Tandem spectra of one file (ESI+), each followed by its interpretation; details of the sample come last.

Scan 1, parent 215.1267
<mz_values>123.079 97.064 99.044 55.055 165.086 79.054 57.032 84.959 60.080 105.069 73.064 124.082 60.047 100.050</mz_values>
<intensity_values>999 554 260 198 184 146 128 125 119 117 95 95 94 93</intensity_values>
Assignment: Ion C11H19O4+, likely [M+H]+ of C11H18O4; structure open. Confidence 0.78. Observed at 18.1 min.
Assigned peaks: 123.079 C8H11O+ (C3H8O3 lost) | 105.069 C8H9+ (C3H10O4 lost) | 99.044 C5H7O2+ (C6H12O2 lost) | 97.064 C6H9O+ (C5H10O3 lost) | 79.054 C6H7+ (C5H12O4 lost) | 73.064 C4H9O+ (C7H10O3 lost) | 57.032 C3H5O+ (C8H14O3 lost) | 55.055 C4H7+ (C7H12O4 lost)

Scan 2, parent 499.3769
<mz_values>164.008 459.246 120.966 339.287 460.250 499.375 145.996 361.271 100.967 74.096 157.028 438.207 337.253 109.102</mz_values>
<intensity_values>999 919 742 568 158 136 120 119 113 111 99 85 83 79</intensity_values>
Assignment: Small ions: 109.102 C8H13+, 74.096 C4H12N+. Formula: undetermined. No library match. Observed at 17.5 min.

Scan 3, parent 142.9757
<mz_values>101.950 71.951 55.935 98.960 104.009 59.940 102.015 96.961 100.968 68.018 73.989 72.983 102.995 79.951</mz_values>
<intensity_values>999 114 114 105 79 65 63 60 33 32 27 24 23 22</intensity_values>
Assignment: Reads as inorganic or metal-containing ion. Confidence 0.80. Observed at 18.7 min.

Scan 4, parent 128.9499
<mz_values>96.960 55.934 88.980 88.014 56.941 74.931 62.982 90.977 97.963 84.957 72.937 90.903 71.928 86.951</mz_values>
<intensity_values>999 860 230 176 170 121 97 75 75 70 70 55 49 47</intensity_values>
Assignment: Reads as inorganic or metal-containing ion. Confidence 0.80. Observed at 19.0 min.

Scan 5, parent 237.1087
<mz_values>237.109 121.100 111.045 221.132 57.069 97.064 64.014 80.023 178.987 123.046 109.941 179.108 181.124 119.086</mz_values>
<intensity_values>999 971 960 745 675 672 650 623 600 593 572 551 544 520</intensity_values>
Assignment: Ion formula probably C11H18NaO4+. Much of the strong signal is not assigned to this ion. Observed at 18.3 min.

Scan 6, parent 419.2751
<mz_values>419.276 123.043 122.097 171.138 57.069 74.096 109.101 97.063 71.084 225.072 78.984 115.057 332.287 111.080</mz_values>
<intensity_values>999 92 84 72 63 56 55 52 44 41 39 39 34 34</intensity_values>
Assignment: Small ions: 122.097 C8H12N+, 109.101 C8H13+, 74.096 C4H12N+, 71.084 C5H11+, 57.069 C4H9+. Formula: undetermined. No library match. Observed at 17.0 min.

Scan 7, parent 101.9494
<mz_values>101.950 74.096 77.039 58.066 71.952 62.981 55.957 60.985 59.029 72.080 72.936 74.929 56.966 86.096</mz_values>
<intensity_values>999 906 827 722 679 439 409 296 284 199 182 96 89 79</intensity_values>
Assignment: Reads as inorganic or metal-containing ion. Confidence 0.80. Observed at 18.3 min.

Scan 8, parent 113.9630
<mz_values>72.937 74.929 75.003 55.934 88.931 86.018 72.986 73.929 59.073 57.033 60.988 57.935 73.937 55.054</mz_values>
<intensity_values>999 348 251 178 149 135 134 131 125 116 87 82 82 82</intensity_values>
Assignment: Reads as inorganic or metal-containing ion. Confidence 0.80. Observed at 18.6 min.

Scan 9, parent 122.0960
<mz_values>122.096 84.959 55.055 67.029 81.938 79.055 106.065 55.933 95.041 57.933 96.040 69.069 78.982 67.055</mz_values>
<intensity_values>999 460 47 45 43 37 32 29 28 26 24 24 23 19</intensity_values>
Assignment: Ion formula probably C8H12N+. Observed at 19.0 min.

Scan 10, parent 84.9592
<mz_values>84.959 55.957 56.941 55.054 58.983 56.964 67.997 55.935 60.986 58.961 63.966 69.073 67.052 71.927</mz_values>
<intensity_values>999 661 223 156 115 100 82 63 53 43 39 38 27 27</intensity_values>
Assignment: Reads as inorganic or metal-containing ion. Confidence 0.80. Observed at 19.0 min.

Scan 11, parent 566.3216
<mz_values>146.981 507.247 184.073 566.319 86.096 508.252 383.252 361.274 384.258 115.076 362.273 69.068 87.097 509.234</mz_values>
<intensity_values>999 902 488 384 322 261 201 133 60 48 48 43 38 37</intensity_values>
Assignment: Ion C28H50NNaO7P+, likely [M+Na]+ of C28H50NO7P; structure open. Likely class: Glycerophospholipids. Confidence 0.92. Observed at 17.1 min.
Assigned peaks: 566.319 precursor | 507.247 C25H41NaO7P+ (C3H9N lost) | 361.274 C23H37O3+ | 146.981 C2H5NaO4P+ | 115.076 C6H11O2+ | 86.096 C5H12N+

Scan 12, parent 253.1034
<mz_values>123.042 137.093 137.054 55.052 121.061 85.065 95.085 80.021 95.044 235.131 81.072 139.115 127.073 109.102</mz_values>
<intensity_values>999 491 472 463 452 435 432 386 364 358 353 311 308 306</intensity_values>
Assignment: Losses from the precursor: C5H8O4 to 121.061. Small ions: 109.102 C8H13+, 95.085 C7H11+. Formula: undetermined. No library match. Observed at 17.6 min.

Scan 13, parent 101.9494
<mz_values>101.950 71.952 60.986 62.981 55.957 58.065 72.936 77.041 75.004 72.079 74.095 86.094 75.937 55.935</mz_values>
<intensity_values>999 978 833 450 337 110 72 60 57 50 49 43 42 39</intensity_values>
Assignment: Reads as inorganic or metal-containing ion. Confidence 0.80. Observed at 18.9 min.

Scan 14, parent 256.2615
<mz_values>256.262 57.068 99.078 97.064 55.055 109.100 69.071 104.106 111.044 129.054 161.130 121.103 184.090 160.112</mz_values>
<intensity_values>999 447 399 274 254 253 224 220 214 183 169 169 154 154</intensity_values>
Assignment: Small ions: 104.106 C5H14NO+, 55.055 C4H7+. Often a marker: 104.106 (choline); isomers are possible. Formula: undetermined. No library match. Observed at 17.9 min.

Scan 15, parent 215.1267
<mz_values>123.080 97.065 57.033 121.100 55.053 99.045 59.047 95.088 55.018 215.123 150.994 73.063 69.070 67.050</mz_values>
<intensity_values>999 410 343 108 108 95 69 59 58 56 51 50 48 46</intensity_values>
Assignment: Ion formula probably C11H19O4+. The call may need more than this one scan. Confidence 0.82. Observed at 17.5 min.
Assigned peaks: 123.080 C8H11O+ (C3H8O3 lost) | 121.100 C9H13+ (C2H6O4 lost) | 97.065 C6H9O+ (C5H10O3 lost) | 69.070 C5H9+ (C6H10O4 lost) | 57.033 C3H5O+ (C8H14O3 lost) | 55.053 C4H7+ (C7H12O4 lost) | 55.018 C3H3O+ (C8H16O3 lost)

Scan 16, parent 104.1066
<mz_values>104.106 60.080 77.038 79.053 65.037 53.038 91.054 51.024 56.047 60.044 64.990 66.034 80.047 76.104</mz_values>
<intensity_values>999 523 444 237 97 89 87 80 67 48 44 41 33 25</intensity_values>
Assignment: [M]+ of C5H14NO; a weak lead is Choline, C[N+](C)(C)CCO or something close to it. Observed at 17.9 min.

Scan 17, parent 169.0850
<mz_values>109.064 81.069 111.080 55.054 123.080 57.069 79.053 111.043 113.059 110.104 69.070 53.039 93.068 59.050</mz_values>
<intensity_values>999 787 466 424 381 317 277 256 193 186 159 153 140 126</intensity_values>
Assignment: Ion formula probably C9H13O3+. The call may need more than this one scan. Confidence 0.76. Observed at 17.4 min.
Assigned peaks: 123.080 C8H11O+ (CH2O2 lost) | 113.059 C6H9O2+ (C3H4O lost) | 111.080 C7H11O+ (C2H2O2 lost) | 109.064 C7H9O+ (C2H4O2 lost) | 81.069 C6H9+ (C3H4O3 lost) | 79.053 C6H7+ (C3H6O3 lost) | 69.070 C5H9+ (C4H4O3 lost) | 59.050 C3H7O+ (C6H6O2 lost) | 57.069 C4H9+ (C5H4O3 lost) | 55.054 C4H7+ (C5H6O3 lost) | 53.039 C4H5+ (C5H8O3 lost)

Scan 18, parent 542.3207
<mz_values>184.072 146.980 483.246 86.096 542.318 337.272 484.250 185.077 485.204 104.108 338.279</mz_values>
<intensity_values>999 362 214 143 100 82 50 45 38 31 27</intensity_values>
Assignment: Ion formula probably C26H50NNaO7P+. Likely class: Glycerophospholipids. Confidence 0.87. Observed at 17.2 min.
Assigned peaks: 542.318 precursor | 483.246 C23H41NaO7P+ (C3H9N lost) | 86.096 C5H12N+

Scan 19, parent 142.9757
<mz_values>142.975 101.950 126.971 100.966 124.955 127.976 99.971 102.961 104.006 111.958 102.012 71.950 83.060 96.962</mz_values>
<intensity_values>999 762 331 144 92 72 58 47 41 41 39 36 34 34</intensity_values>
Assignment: Reads as inorganic or metal-containing ion. Confidence 0.80. Observed at 19.2 min.

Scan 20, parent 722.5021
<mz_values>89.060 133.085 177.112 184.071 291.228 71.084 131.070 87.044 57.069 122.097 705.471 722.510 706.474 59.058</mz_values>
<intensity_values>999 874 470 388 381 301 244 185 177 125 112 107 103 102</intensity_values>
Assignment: Small ions: 122.097 C8H12N+, 89.060 C4H9O2+, 87.044 C4H7O2+, 57.069 C4H9+. Often a marker: 89.060 (polyethylene glycol unit); isomers are possible. Formula: undetermined. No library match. Observed at 17.2 min.

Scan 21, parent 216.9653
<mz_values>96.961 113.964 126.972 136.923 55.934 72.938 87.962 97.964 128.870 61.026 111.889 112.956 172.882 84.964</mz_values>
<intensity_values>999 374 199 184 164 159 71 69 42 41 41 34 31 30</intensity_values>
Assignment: Reads as inorganic or metal-containing ion. Confidence 0.80. Observed at 19.7 min.

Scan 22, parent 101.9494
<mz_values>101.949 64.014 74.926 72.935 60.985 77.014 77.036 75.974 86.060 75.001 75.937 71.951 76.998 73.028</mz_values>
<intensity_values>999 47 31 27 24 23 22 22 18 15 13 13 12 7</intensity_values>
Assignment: Reads as inorganic or metal-containing ion. A better scan would help confirm this. Confidence 0.67. Observed at 19.4 min.

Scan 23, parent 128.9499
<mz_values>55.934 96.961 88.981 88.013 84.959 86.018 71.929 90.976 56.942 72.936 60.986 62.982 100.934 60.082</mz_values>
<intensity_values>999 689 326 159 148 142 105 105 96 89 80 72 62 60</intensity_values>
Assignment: Reads as inorganic or metal-containing ion. Confidence 0.80. Observed at 19.5 min.

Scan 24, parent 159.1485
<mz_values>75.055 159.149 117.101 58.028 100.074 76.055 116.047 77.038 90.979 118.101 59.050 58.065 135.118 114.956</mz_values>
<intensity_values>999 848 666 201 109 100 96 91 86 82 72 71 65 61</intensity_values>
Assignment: Ion C8H19N2O+, likely [M+H]+ of C8H18N2O; structure open. Confidence 0.90. Observed at 17.3 min.
Assigned peaks: 159.149 precursor | 77.038 C6H5+ (C2H14N2O lost) | 75.055 C2H7N2O+ (C6H12 lost) | 59.050 C3H7O+ (C5H12N2 lost) | 58.065 C3H8N+ (C5H11NO lost) | 58.028 C2H4NO+ (C6H15N lost)

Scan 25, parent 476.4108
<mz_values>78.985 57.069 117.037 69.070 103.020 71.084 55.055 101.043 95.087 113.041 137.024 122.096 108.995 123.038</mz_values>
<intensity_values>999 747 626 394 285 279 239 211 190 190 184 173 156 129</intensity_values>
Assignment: Small ions: 69.070 C5H9+, 57.069 C4H9+, 55.055 C4H7+. Candidate ion formulas, none certain: C27H58NO3S+ (score 0.13, explains 80%). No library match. Observed at 17.8 min.

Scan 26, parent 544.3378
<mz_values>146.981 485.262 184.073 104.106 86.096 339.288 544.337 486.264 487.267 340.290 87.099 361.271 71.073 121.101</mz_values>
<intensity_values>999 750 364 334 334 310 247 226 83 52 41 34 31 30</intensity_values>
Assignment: Ion C26H52NNaO7P+, likely [M+Na]+ of C26H52NO7P; structure open. Likely class: Glycerophospholipids. Confidence 0.93. Observed at 17.7 min.
Assigned peaks: 544.337 precursor | 485.262 C23H43NaO7P+ (C3H9N lost) | 146.981 C2H5NaO4P+ | 104.106 C5H14NO+ | 86.096 C5H12N+

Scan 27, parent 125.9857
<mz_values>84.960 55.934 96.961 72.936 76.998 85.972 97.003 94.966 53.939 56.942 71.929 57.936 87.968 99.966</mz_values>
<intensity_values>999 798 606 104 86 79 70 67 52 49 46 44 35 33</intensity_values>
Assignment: Reads as inorganic or metal-containing ion. Confidence 0.80. Observed at 18.9 min.

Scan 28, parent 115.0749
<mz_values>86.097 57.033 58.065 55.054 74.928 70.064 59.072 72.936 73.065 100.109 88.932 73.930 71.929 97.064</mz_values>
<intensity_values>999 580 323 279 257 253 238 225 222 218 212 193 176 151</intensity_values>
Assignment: Losses from the precursor: H2O to 97.064, C2H2O to 73.065, C2H4O2 to 55.054. Small ions: 70.064 C4H8N+, 58.065 C3H8N+, 57.033 C3H5O+, 55.054 C4H7+. Often a marker: 70.064 (proline immonium); isomers are possible. Formula: undetermined. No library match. Observed at 18.0 min.

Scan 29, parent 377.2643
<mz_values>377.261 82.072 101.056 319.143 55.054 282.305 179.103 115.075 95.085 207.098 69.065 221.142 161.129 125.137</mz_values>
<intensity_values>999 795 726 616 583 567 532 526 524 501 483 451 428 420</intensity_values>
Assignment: Small ions: 55.054 C4H7+. Formula: undetermined. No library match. Observed at 17.7 min.

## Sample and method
Species named by the depositors: Homo sapiens
Mass spectrometer: 6545 Q-TOF LC/MS
Project: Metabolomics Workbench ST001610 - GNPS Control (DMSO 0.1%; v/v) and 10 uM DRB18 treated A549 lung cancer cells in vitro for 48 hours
